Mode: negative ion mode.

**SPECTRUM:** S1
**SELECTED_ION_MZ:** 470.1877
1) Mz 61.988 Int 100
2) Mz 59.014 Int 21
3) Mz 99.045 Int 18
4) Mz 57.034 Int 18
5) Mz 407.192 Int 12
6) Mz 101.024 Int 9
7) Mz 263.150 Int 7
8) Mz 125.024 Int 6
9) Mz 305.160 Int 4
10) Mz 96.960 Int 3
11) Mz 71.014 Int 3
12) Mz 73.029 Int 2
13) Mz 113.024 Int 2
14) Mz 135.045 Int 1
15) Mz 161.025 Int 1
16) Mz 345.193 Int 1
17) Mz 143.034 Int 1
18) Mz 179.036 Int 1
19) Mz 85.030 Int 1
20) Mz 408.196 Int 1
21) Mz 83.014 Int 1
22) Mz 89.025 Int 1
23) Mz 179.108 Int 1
Low-mass fragments fit 99.045 C5H7O2-, 59.014 C2H3O2-, 57.034 C3H5O-. Energy setting: 27.5.

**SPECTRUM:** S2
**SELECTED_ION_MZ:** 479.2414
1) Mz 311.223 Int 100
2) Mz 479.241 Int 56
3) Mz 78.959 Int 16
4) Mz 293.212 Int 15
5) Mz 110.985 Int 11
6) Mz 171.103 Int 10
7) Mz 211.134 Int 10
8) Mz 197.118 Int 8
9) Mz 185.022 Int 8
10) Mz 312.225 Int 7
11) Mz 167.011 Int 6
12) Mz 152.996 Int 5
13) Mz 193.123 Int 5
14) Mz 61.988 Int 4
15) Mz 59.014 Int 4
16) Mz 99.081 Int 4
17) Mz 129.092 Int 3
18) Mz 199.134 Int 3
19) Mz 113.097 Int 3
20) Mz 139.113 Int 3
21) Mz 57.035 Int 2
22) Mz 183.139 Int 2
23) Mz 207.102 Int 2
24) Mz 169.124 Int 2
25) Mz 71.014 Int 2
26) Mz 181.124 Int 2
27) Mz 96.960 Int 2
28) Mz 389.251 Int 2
Likely formula C22H41O9P ([M-H]-, ion C22H40O9P-). Energy setting: 27.5.

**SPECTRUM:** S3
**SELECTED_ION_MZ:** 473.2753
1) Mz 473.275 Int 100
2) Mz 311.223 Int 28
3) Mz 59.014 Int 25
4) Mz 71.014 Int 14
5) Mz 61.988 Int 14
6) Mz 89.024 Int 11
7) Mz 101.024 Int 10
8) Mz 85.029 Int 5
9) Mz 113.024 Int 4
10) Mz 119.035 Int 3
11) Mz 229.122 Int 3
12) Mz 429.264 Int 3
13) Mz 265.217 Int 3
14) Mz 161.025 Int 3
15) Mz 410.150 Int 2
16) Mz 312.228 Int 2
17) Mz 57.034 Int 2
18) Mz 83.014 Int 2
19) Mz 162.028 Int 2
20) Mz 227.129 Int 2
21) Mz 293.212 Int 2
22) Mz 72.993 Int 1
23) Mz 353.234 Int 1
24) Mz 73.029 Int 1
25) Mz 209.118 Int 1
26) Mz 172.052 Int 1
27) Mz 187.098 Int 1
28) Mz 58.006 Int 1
Ion formula C24H41O9-; adduct and structure open. Likely class: Fatty Acyls. Energy setting: 27.5.

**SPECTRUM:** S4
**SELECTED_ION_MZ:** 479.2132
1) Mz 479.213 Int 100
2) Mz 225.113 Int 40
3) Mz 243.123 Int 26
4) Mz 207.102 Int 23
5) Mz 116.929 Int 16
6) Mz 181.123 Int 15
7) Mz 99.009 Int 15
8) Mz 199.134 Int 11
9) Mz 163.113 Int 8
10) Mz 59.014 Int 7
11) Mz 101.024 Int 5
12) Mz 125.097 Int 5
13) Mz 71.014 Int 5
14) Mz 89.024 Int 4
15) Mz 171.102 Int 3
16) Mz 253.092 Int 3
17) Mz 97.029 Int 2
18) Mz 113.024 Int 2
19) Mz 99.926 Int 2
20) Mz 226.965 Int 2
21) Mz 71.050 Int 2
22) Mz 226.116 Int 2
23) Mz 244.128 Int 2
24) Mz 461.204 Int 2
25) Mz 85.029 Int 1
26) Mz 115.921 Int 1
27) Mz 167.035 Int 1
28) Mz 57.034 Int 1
Likely formula C21H36O12 ([M-H]-, ion C21H35O12-). Energy setting: 27.5.

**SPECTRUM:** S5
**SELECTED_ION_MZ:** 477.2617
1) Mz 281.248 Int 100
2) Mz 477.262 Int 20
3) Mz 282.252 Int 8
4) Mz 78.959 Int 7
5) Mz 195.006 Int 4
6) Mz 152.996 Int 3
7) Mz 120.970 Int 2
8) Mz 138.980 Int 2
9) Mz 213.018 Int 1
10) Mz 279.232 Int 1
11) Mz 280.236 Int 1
Ion formula C23H42O8P-; adduct and structure open. Energy setting: 27.5.

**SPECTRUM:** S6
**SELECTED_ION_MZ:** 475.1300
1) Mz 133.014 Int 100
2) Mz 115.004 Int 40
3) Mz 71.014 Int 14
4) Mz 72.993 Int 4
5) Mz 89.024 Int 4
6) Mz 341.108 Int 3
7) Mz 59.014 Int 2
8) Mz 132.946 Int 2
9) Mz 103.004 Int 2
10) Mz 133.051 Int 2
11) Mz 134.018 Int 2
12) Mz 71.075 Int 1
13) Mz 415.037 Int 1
Tentative composition C16H27O16-. Energy setting: 27.5.

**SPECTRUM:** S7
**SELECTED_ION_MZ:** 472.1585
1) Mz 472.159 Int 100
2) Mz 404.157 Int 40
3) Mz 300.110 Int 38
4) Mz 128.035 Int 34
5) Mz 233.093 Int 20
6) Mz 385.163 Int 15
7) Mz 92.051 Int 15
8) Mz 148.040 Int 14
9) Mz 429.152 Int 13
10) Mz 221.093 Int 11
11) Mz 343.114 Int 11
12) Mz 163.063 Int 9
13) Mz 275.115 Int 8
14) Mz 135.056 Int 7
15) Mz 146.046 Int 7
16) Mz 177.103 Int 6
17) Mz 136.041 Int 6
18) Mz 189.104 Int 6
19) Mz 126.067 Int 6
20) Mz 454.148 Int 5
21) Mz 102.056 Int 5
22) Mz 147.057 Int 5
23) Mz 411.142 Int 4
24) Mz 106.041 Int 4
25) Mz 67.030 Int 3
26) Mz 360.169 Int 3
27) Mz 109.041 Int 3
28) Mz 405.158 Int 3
Main product ions: 300.110 C13H18NO7-, 148.040 C8H6NO2-, 146.046 C5H8NO4-, 135.056 C7H7N2O-, 128.035 C5H6NO3-, 92.051 C6H6N-. Likely formula C20H23N7O7 ([M-H]-, ion C20H22N7O7-). Energy setting: 27.5.
Candidates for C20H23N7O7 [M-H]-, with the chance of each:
  N=c1nc(O)c2c([nH]1)N=CC(CNc1ccc(C(=O)NC(CCC(=O)O)C(=O)O)cc1)N2CO (0.14)
  CN1C(=O)c2nc(N)nc(=O)n2CC1CNc1ccc(C(=O)NC(CCC(=O)O)C(=O)O)cc1 (0.07)
  Nc1nc(O)c2c(n1)NC(CNc1ccc(C(=O)NC(CCC(=O)O)C(=O)O)cc1)CN2C=O (0.04)
  something else (0.75)

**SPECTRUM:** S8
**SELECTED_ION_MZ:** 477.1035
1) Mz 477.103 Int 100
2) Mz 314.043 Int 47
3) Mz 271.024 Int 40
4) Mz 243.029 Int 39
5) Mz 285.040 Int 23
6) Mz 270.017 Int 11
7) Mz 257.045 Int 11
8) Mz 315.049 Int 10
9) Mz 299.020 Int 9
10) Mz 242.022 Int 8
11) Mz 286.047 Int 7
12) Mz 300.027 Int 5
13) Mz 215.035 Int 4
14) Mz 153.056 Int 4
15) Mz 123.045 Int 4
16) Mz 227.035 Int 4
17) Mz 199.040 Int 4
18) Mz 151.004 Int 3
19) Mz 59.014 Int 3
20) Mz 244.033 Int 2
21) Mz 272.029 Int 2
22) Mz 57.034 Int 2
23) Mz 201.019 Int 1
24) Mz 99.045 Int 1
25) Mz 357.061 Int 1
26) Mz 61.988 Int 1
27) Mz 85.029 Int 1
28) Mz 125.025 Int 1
Main product ions: 215.035 C12H7O4-, 153.056 C8H9O3-. Tentatively Isorhamnetin-3-O-glucoside, COc1cc(-c2oc3cc(O)cc(O)c3c(=O)c2OC2OC(CO)C(O)C(O)C2O)ccc1O or a related isomer (C22H22O12, [M-H]-). Energy setting: 27.5.

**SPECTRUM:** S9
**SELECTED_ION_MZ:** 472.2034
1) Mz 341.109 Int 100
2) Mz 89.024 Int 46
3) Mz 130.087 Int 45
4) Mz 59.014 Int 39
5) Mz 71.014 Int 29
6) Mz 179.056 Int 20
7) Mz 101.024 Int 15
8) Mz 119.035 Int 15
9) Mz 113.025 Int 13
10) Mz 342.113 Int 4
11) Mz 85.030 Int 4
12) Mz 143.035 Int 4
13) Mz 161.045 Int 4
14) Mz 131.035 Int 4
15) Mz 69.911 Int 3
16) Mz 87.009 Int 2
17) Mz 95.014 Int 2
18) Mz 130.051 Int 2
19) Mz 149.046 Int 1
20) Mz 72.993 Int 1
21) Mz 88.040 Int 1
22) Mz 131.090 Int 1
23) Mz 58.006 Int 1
Low-mass fragments fit 130.087 C6H12NO2-, 89.024 C3H5O3-, 59.014 C2H3O2-. Commonly read as 89.024 (lactate), though other structures fit. Energy setting: 27.5.

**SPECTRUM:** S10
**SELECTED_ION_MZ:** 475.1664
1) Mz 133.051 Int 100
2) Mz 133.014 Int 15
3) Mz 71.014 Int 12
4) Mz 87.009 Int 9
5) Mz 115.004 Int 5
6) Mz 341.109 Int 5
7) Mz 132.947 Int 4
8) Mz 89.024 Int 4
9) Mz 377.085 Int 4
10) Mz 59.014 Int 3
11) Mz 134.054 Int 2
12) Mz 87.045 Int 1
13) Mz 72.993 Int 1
Low-mass fragments fit 87.009 C3H3O3-, 71.014 C3H3O2-. Energy setting: 27.5.

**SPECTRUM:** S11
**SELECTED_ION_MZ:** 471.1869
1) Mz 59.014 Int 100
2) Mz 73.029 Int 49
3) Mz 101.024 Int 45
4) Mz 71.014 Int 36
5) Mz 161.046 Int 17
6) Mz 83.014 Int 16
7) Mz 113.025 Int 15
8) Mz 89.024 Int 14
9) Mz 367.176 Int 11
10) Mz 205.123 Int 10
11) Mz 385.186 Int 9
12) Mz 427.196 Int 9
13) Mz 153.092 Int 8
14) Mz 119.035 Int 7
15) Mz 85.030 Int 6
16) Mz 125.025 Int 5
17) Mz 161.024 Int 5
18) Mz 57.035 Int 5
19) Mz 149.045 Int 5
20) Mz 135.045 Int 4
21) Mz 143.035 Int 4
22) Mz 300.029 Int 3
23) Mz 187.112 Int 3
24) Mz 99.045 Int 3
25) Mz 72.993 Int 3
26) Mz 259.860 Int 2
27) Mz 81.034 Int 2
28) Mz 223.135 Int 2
Likely formula C22H32O11 ([M-H]-, ion C22H31O11-). Energy setting: 27.5.

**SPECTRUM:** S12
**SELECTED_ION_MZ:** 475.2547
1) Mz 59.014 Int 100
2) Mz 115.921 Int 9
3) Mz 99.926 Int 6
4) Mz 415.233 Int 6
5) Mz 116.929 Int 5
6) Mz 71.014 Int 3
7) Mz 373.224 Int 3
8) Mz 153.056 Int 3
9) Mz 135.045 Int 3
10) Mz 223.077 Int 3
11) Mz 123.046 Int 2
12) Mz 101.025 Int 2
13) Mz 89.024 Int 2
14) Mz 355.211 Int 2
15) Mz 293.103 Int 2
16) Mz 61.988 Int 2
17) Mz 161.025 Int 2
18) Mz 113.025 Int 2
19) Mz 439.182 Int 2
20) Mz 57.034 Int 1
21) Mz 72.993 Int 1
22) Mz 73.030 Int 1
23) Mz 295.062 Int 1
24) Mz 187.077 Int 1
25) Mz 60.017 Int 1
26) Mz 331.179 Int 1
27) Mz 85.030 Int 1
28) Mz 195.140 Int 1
Tentative composition C23H39O10-. Energy setting: 27.5.

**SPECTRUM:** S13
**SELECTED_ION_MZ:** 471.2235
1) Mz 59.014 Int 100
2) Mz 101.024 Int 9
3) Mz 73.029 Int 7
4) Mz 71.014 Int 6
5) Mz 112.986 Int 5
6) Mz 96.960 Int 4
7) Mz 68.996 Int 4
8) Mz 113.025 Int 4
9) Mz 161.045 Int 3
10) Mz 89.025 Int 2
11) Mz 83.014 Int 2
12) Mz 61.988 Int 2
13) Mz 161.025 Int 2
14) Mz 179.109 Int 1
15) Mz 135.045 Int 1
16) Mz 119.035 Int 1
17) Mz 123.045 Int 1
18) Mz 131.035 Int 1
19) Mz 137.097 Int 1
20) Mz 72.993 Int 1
Low-mass fragments fit 101.024 C4H5O3-, 73.029 C3H5O2-, 59.014 C2H3O2-. Energy setting: 27.5.

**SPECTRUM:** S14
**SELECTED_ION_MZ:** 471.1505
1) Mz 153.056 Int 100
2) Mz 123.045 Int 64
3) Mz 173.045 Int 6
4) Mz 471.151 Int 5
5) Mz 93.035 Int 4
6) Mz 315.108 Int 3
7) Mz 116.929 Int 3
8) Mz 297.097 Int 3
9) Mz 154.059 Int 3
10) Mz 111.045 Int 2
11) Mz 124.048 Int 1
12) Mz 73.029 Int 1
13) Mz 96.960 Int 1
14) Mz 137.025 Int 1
Reads as metal adduct ion. Energy setting: 27.5.

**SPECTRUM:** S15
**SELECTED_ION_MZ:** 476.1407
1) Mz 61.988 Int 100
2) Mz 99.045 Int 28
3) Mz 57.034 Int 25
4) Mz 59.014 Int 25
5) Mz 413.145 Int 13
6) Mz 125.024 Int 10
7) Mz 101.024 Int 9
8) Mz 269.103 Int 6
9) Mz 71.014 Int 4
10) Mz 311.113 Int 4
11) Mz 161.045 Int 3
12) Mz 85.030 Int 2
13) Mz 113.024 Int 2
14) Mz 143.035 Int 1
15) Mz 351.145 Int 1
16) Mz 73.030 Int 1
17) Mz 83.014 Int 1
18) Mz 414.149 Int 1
Tentative composition C19H26NO13-. Energy setting: 27.5.

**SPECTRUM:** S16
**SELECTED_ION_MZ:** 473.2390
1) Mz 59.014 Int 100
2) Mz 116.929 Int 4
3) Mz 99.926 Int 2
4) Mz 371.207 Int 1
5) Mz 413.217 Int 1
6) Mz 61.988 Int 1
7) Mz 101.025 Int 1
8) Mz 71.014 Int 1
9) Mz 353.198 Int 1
Tentative composition C23H37O10-. Energy setting: 27.5.

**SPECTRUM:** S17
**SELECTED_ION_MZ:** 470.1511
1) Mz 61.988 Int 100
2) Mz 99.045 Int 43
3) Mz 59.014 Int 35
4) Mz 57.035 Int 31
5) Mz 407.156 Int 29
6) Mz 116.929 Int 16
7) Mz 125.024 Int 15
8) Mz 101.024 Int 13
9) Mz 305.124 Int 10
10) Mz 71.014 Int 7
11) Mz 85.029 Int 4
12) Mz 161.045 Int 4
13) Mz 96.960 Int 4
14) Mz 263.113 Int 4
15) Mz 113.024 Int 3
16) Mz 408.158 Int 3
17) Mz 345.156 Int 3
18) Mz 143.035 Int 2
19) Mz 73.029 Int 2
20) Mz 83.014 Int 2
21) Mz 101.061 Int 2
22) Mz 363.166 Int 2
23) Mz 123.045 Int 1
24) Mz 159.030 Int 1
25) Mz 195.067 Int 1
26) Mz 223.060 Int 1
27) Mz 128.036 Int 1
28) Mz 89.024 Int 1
Low-mass fragments fit 99.045 C5H7O2-, 59.014 C2H3O2-, 57.035 C3H5O-. Energy setting: 27.5.

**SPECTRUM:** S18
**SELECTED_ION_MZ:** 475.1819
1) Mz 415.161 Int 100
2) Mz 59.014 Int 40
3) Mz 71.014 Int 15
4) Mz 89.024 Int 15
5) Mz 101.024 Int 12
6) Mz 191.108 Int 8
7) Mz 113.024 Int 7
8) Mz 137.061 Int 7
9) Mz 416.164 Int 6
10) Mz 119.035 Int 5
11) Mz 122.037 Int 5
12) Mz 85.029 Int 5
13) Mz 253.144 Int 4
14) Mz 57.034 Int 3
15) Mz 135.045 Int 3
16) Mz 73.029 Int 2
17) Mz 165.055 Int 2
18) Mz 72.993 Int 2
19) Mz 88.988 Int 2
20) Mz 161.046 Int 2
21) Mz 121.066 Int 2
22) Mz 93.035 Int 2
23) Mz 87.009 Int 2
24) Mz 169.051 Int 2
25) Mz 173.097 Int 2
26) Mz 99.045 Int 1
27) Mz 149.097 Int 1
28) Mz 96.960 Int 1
Ion formula C21H31O12-; adduct and structure open. Energy setting: 27.5.

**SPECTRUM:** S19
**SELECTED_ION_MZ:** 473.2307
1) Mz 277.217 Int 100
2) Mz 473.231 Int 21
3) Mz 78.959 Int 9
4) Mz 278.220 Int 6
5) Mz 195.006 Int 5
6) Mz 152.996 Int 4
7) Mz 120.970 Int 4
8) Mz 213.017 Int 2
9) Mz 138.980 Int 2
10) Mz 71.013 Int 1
Ion formula C23H38O8P-; adduct and structure open. Energy setting: 27.5.

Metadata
Species named by the depositors: Canna indica
MS platform: Q Exactive
Project: Reference metabolome of Canna indica, several tissues, redundant spectra removed
